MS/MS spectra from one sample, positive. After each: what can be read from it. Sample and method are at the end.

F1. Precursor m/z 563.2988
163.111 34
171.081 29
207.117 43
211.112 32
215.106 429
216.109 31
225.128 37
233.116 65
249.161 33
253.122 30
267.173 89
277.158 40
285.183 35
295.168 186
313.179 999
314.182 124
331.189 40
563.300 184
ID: Ion formula probably C34H43O7+. Confidence 0.72. RT = 630 s.
Assigned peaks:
  m/z 563.300 C34H43O7+ precursor
  m/z 313.179 C20H25O3+
  m/z 295.168 C20H23O2+
  m/z 277.158 C20H21O+
  m/z 267.173 C19H23O+
  m/z 233.116 C14H17O3+
  m/z 215.106 C14H15O2+
  m/z 207.117 C16H15+

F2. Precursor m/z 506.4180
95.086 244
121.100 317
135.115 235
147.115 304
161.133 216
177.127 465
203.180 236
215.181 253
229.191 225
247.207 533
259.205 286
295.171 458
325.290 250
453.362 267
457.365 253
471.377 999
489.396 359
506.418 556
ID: Ion formula probably C31H56NO4+. This scan alone may not settle the call. Confidence 0.79. RT = 656 s.
Assigned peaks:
  m/z 506.418 C31H56NO4+ precursor
  m/z 489.396 C31H53O4+ (loss of NH3)
  m/z 471.377 C31H51O3+ (loss of H2O + NH3)
  m/z 457.365 C30H49O3+ (loss of CH7NO)
  m/z 259.205 C18H27O+
  m/z 247.207 C17H27O+
  m/z 215.181 C16H23+
  m/z 203.180 C15H23+
  m/z 177.127 C12H17O+
  m/z 95.086 C7H11+

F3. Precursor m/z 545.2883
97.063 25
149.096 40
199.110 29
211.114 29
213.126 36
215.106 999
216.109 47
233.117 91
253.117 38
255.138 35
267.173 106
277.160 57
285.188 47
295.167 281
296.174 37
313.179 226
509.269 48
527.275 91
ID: Ranked ion formulas (unconfirmed): C26H45N2O8S+, score 0.45; C29H41N2O8+, score 0.31; C32H42NaO6+, score 0.17. RT = 632 s

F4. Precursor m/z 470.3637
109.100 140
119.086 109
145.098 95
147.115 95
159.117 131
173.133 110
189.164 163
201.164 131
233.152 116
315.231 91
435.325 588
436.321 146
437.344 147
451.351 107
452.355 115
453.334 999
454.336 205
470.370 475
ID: Ion formula probably C30H48NO3+. Confidence 0.81. RT = 649 s.
Assigned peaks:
  m/z 453.334 C30H45O3+ (loss of NH3)
  m/z 452.355 C30H46NO2+ (loss of H2O)
  m/z 436.321 C29H42NO2+ (loss of CH6O)
  m/z 435.325 C30H43O2+ (loss of H2O + NH3)
  m/z 315.231 C21H31O2+ (loss of C9H17NO)
  m/z 233.152 C15H21O2+
  m/z 201.164 C15H21+
  m/z 189.164 C14H21+
  m/z 173.133 C13H17+
  m/z 119.086 C9H11+
  m/z 109.100 C8H13+

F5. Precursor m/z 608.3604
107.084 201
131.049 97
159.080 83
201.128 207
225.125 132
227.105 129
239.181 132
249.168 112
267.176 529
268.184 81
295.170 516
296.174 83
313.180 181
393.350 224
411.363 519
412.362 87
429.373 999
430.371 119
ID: Ranked ion formulas (unconfirmed): C33H54NO7S+, score 0.21. RT = 671 s

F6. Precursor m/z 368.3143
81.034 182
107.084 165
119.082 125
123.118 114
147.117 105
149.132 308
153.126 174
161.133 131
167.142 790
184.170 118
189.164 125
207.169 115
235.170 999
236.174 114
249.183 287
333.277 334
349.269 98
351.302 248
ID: Precursor loses H2O + NH3 to 333.277. Ranked ion formulas (unconfirmed): C22H42NO3+, score 0.45. RT = 636 s

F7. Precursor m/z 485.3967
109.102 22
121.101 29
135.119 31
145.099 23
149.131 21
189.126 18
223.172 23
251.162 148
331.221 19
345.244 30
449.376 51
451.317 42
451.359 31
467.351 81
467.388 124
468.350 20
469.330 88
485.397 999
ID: Ion formula probably C32H53O3+. Confidence 0.54. RT = 628 s.
Assigned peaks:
  m/z 485.397 C32H53O3+ precursor
  m/z 467.388 C32H51O2+ (loss of H2O)
  m/z 451.359 C31H47O2+ (loss of CH6O)
  m/z 449.376 C32H49O+ (loss of 2 H2O)
  m/z 345.244 C22H33O3+ (loss of C10H20)
  m/z 251.162 C15H23O3+
  m/z 189.126 C13H17O+
  m/z 145.099 C11H13+
  m/z 109.102 C8H13+

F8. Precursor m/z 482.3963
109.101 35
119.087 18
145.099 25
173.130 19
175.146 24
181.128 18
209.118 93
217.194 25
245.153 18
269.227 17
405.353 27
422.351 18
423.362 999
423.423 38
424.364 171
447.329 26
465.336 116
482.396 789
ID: Ion formula probably C32H52NO2+. Another ion of the same compound would help confirm this. Confidence 0.72. RT = 655 s.
Assigned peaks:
  m/z 482.396 C32H52NO2+ precursor
  m/z 423.362 C30H47O+ (loss of C2H5NO)

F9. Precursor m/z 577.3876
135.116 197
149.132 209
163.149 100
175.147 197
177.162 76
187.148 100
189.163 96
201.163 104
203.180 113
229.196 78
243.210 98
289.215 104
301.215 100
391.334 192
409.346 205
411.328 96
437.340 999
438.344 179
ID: Ion formula probably C37H53O5+. Confidence 0.84. RT = 647 s.
Assigned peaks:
  m/z 437.340 C30H45O2+ (loss of C7H8O3)
  m/z 411.328 C28H43O2+ (loss of C9H10O3)
  m/z 409.346 C29H45O+ (loss of C8H8O4)
  m/z 391.334 C29H43+ (loss of C8H10O5)
  m/z 301.215 C20H29O2+
  m/z 289.215 C19H29O2+
  m/z 243.210 C18H27+
  m/z 229.196 C17H25+
  m/z 203.180 C15H23+
  m/z 201.163 C15H21+
  m/z 189.163 C14H21+
  m/z 187.148 C14H19+
  m/z 177.162 C13H21+

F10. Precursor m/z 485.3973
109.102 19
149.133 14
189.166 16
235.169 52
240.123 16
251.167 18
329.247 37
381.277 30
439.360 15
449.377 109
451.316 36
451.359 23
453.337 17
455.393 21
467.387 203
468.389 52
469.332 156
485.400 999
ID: Ion formula probably C32H53O3+. Confidence 0.56. RT = 664 s.
Assigned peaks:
  m/z 485.400 C32H53O3+ precursor
  m/z 467.387 C32H51O2+ (loss of H2O)
  m/z 451.359 C31H47O2+ (loss of CH6O)
  m/z 449.377 C32H49O+ (loss of 2 H2O)
  m/z 439.360 C30H47O2+ (loss of C2H6O)
  m/z 329.247 C22H33O2+ (loss of C10H20O)
  m/z 235.169 C15H23O2+
  m/z 109.102 C8H13+

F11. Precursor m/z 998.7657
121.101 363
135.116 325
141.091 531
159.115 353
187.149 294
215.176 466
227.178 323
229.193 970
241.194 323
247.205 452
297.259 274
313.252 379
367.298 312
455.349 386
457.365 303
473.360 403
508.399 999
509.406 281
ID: Unassigned. RT = 634 s

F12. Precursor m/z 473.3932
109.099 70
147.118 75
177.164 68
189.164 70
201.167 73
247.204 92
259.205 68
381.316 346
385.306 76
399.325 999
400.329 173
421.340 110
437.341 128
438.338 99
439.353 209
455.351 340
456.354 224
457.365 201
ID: C31H53O3+; most likely C31H52O3 as [M+H]+. No structure assigned. This scan alone may not settle the call. Confidence 0.75. RT = 667 s.
Assigned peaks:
  m/z 457.365 C30H49O3+ (loss of CH4)
  m/z 439.353 C30H47O2+ (loss of CH6O)
  m/z 399.325 C27H43O2+ (loss of C4H10O)
  m/z 385.306 C26H41O2+ (loss of C5H12O)
  m/z 259.205 C18H27O+
  m/z 247.204 C17H27O+
  m/z 189.164 C14H21+
  m/z 177.164 C13H21+
  m/z 109.099 C8H13+

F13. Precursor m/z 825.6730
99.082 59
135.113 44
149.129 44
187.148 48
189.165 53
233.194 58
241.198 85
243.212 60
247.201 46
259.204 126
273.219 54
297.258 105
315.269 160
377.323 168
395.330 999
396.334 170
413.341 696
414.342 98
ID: Ion formula probably C56H89O4+. Confidence 0.54. RT = 653 s.
Assigned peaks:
  m/z 413.341 C28H45O2+
  m/z 395.330 C28H43O+
  m/z 377.323 C28H41+
  m/z 315.269 C22H35O+
  m/z 297.258 C22H33+
  m/z 273.219 C19H29O+
  m/z 259.204 C18H27O+
  m/z 243.212 C18H27+
  m/z 189.165 C14H21+
  m/z 187.148 C14H19+
  m/z 99.082 C6H11O+

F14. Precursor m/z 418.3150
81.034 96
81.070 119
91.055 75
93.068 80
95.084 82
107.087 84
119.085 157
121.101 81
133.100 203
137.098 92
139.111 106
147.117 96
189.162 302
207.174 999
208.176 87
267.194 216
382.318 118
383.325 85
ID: Fragments with one fitting formula: 107.087 C8H11+. RT = 643 s

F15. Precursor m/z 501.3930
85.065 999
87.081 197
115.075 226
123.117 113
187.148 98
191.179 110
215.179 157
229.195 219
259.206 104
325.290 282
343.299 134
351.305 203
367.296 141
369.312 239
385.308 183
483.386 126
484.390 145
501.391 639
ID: Ion formula probably C32H53O4+. Confidence 0.80. RT = 668 s.
Assigned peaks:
  m/z 501.391 C32H53O4+ precursor
  m/z 483.386 C32H51O3+ (loss of H2O)
  m/z 385.308 C26H41O2+ (loss of C6H12O2)
  m/z 369.312 C26H41O+ (loss of C6H12O3)
  m/z 367.296 C26H39O+ (loss of C6H14O3)
  m/z 351.305 C26H39+ (loss of C6H14O4)
  m/z 343.299 C24H39O+ (loss of C8H14O3)
  m/z 325.290 C24H37+ (loss of C8H16O4)
  m/z 259.206 C18H27O+
  m/z 229.195 C17H25+
  m/z 215.179 C16H23+
  m/z 191.179 C14H23+
  m/z 187.148 C14H19+
  m/z 115.075 C6H11O2+
  m/z 87.081 C5H11O+
  m/z 85.065 C5H9O+

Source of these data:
Source given for the study: eudicotyledons
Instrument: Maxis II q-TOF
Preparation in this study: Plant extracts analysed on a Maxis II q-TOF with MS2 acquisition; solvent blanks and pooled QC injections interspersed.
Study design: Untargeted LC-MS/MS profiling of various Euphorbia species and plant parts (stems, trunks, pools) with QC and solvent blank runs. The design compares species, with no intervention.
Project: Various plant parts
Repository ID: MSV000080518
